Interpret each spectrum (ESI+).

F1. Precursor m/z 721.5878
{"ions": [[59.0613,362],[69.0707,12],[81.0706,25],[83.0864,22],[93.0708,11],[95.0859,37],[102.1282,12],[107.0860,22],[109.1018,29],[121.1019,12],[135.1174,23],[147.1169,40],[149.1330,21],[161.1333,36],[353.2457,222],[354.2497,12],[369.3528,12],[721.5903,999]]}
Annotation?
Ion formula probably C49H78NaO2+. Retention 13.1 min.

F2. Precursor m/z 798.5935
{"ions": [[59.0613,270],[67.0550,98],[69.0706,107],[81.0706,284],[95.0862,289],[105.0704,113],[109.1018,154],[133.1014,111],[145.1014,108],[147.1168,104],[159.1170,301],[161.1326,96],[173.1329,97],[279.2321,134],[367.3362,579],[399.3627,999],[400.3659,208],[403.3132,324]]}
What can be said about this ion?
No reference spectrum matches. No formula scored well. Small ions: 173.1329 C13H17+, 161.1326 C12H17+, 159.1170 C12H15+, 147.1168 C11H15+, 145.1014 C11H13+, 133.1014 C10H13+, 109.1018 C8H13+, 105.0704 C8H9+, 95.0862 C7H11+, 81.0706 C6H9+, 69.0706 C5H9+, 67.0550 C5H7+, 59.0613 C2H7N2+. Retention 12.4 min.

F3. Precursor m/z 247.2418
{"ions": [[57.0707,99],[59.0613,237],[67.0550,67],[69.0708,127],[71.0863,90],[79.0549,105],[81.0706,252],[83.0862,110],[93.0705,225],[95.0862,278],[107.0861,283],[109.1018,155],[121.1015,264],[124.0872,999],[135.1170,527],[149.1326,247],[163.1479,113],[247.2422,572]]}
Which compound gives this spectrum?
Composition C18H31+; not identified further. A better scan would help confirm this. Retention 13.2 min.
Fragment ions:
- 247.2422: C18H31+ (precursor)
- 163.1479: C12H19+ loss of C6H12
- 149.1326: C11H17+ loss of C7H14
- 135.1170: C10H15+
- 121.1015: C9H13+
- 109.1018: C8H13+
- 107.0861: C8H11+
- 95.0862: C7H11+
- 93.0705: C7H9+
- 83.0862: C6H11+
- 81.0706: C6H9+
- 79.0549: C6H7+
- 71.0863: C5H11+
- 69.0708: C5H9+
- 67.0550: C5H7+
- 57.0707: C4H9+

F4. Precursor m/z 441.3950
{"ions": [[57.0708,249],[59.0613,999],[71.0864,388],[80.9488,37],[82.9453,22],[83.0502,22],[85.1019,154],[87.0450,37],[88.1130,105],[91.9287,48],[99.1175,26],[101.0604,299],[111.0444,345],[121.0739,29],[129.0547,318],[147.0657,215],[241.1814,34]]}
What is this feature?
C27H53O4+; most likely C27H52O4 as [M+H]+. No structure assigned. Likely class: Fatty Acyls. Retention 13.8 min.
Fragment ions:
- 147.0657: C6H11O4+
- 129.0547: C6H9O3+
- 111.0444: C6H7O2+
- 101.0604: C5H9O2+
- 85.1019: C6H13+
- 71.0864: C5H11+
- 57.0708: C4H9+
Structure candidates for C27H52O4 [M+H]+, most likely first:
- 14% CCCCCCCCCCCCCOC(=O)CCCCC(=O)OCCCCCCCC (in silico)
- 86% not listed

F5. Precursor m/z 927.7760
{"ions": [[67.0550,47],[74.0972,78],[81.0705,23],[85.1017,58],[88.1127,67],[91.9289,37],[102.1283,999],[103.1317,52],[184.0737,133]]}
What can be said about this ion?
Ion formula probably C57H103N2O7+. This ion alone may not settle the call. Retention 12.3 min.
Fragment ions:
- 184.0737: C9H12O4+•
- 102.1283: C6H16N+
- 88.1127: C5H14N+
- 85.1017: C6H13+
- 74.0972: C4H12N+
- 67.0550: C5H7+

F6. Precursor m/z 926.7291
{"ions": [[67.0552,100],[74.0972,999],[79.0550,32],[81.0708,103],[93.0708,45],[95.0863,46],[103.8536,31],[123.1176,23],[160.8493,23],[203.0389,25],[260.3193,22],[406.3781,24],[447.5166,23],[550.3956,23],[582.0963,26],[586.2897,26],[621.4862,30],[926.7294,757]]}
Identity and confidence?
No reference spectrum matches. No formula scored well. Small ions: 81.0708 C6H9+, 74.0972 C4H12N+, 67.0552 C5H7+. Retention 12.6 min.

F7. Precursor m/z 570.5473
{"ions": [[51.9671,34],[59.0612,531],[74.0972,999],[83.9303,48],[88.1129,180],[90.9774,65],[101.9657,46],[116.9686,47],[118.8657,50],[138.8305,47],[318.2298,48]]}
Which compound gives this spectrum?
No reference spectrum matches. No formula scored well. Small ions: 88.1129 C5H14N+, 74.0972 C4H12N+, 59.0612 C2H7N2+. Retention 17.5 min.

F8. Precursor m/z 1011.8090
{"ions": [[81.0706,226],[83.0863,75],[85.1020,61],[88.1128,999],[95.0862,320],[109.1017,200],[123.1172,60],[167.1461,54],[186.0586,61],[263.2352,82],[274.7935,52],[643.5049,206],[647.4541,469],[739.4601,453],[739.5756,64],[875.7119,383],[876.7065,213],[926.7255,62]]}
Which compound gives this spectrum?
Ion formula probably C65H107N2O6+. This ion alone may not settle the call. Retention 12.5 min.
Fragment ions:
- 926.7255: C60H96NO6+ loss of C5H11N
- 876.7065: C56H94NO6+
- 875.7119: C57H95O6+
- 647.4541: C41H61NO5+•
- 643.5049: C39H67N2O5+
- 263.2352: C13H31N2O3+
- 123.1172: C9H15+
- 109.1017: C8H13+
- 95.0862: C7H11+
- 88.1128: C5H14N+
- 85.1020: C6H13+
- 83.0863: C6H11+
- 81.0706: C6H9+

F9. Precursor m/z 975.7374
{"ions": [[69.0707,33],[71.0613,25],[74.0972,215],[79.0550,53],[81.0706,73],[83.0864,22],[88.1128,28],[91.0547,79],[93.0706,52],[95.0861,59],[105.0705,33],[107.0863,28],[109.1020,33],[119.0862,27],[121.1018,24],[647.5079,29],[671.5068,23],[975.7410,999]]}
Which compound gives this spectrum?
Composition C63H100NaO6+; not identified further. Likely class: Glycerolipids. This ion alone may not settle the call. Retention 12.5 min.
Fragment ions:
- 975.7410: C63H100NaO6+ (precursor)
- 121.1018: C9H13+
- 119.0862: C9H11+
- 109.1020: C8H13+
- 107.0863: C8H11+
- 105.0705: C8H9+
- 95.0861: C7H11+
- 93.0706: C7H9+
- 91.0547: C7H7+
- 83.0864: C6H11+
- 81.0706: C6H9+
- 79.0550: C6H7+
- 69.0707: C5H9+

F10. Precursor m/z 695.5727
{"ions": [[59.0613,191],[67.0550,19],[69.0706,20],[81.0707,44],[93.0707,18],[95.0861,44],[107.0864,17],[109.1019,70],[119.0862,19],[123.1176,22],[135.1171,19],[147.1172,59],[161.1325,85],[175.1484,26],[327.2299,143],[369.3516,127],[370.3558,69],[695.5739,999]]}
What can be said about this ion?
Ion formula probably C47H76NaO2+. Likely class: Steroids and steroid derivatives. Retention 13.6 min.
Fragment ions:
- 695.5739: C47H76NaO2+ (precursor)
- 327.2299: C20H32NaO2+
- 175.1484: C13H19+
- 161.1325: C12H17+
- 147.1172: C11H15+
- 135.1171: C10H15+
- 123.1176: C9H15+
- 119.0862: C9H11+
- 109.1019: C8H13+
- 107.0864: C8H11+
- 95.0861: C7H11+
- 93.0707: C7H9+
- 81.0707: C6H9+
- 69.0706: C5H9+
- 67.0550: C5H7+

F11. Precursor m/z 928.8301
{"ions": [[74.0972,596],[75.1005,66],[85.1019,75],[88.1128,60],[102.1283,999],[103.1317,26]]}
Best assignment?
Ion formula probably C59H110NO6+. A better scan would help confirm this. Retention 12.5 min.
Fragment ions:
- 85.1019: C6H13+

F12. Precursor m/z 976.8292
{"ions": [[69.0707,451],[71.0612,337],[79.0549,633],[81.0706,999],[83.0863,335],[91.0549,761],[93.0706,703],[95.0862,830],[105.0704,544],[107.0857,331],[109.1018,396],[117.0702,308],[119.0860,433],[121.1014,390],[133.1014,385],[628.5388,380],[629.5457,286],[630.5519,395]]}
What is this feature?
Ion formula probably C63H108NO6+. Likely class: Glycerolipids. What was isolated is the M+2 isotope of that ion. Retention 12.8 min.

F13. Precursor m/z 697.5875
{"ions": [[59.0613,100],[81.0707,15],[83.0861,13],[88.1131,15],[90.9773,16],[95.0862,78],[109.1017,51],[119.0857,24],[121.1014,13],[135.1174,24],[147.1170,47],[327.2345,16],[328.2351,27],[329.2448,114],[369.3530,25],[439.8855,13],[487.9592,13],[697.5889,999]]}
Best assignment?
C47H78NaO2+; most likely C47H78O2 as [M+Na]+. No structure assigned. Likely class: Steroids and steroid derivatives. Retention 13.3 min.
Fragment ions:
- 697.5889: C47H78NaO2+ (precursor)
- 329.2448: C20H34NaO2+
- 327.2345: C22H31O2+
- 147.1170: C11H15+
- 135.1174: C10H15+
- 121.1014: C9H13+
- 119.0857: C9H11+
- 109.1017: C8H13+
- 95.0862: C7H11+
- 83.0861: C6H11+
- 81.0707: C6H9+

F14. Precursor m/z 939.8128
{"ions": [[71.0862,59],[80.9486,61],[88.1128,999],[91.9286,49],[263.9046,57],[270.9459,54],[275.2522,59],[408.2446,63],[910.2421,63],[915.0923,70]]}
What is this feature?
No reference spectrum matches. No formula scored well. Small ions: 88.1128 C5H14N+, 71.0862 C5H11+. Retention 13.7 min.

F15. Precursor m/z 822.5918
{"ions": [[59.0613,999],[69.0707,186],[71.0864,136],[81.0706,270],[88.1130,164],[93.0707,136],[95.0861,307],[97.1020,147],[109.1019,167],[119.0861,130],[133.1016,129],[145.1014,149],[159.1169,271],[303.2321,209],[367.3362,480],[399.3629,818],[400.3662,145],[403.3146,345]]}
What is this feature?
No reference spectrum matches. No formula scored well. Small ions: 159.1169 C12H15+, 145.1014 C11H13+, 133.1016 C10H13+, 119.0861 C9H11+, 109.1019 C8H13+, 97.1020 C7H13+, 95.0861 C7H11+, 93.0707 C7H9+, 88.1130 C5H14N+, 81.0706 C6H9+, 71.0864 C5H11+, 69.0707 C5H9+, 59.0613 C2H7N2+. Retention 12.3 min.

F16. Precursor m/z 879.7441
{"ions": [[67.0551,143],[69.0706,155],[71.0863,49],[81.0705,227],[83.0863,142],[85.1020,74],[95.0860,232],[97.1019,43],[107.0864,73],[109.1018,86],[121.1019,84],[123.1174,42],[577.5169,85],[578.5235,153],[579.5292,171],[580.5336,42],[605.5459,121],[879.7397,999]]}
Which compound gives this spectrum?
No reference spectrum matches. No formula scored well. Small ions: 123.1174 C9H15+, 121.1019 C9H13+, 109.1018 C8H13+, 107.0864 C8H11+, 97.1019 C7H13+, 95.0860 C7H11+, 85.1020 C6H13+, 83.0863 C6H11+, 81.0705 C6H9+, 71.0863 C5H11+, 69.0706 C5H9+, 67.0551 C5H7+. Retention 14.6 min.

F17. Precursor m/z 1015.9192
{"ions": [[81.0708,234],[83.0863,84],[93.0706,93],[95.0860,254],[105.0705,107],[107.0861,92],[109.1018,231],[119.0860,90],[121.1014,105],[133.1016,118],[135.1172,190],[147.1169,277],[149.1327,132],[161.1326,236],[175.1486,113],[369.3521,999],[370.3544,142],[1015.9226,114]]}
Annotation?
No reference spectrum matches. No formula scored well. Small ions: 161.1326 C12H17+, 149.1327 C11H17+, 147.1169 C11H15+, 135.1172 C10H15+, 133.1016 C10H13+, 121.1014 C9H13+, 119.0860 C9H11+, 109.1018 C8H13+, 107.0861 C8H11+, 105.0705 C8H9+, 95.0860 C7H11+, 93.0706 C7H9+, 83.0863 C6H11+, 81.0708 C6H9+. Retention 13.0 min.

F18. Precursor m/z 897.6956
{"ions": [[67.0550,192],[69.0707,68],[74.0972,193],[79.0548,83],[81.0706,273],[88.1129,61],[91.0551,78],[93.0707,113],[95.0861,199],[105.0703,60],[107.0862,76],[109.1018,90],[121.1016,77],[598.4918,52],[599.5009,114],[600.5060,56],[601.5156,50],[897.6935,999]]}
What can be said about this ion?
Ion formula probably C57H94NaO6+. Retention 12.3 min.
Fragment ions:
- 897.6935: C57H94NaO6+ (precursor)
- 601.5156: C37H70NaO4+
- 599.5009: C37H68NaO4+
- 121.1016: C9H13+
- 109.1018: C8H13+
- 107.0862: C8H11+
- 105.0703: C8H9+
- 95.0861: C7H11+
- 93.0707: C7H9+
- 91.0551: C7H7+
- 81.0706: C6H9+
- 79.0548: C6H7+
- 69.0707: C5H9+
- 67.0550: C5H7+

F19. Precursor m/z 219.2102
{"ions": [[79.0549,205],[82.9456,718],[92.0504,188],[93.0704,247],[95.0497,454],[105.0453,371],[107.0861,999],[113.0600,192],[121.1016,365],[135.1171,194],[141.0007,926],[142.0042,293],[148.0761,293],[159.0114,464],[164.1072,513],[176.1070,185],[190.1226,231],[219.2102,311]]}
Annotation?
Ion formula probably C16H27+. The call may need more than this one scan. Retention 13.5 min.

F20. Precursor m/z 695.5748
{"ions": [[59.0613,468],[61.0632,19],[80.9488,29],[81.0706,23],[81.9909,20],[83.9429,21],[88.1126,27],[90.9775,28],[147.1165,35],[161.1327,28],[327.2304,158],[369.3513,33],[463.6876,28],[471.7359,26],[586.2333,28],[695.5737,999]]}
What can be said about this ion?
Ion formula probably C47H76NaO2+. Retention 14.5 min.

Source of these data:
Organism or sample type: Homo sapiens
Material: plasma
Extract: chloroform/methanol (2:1)
Dataset: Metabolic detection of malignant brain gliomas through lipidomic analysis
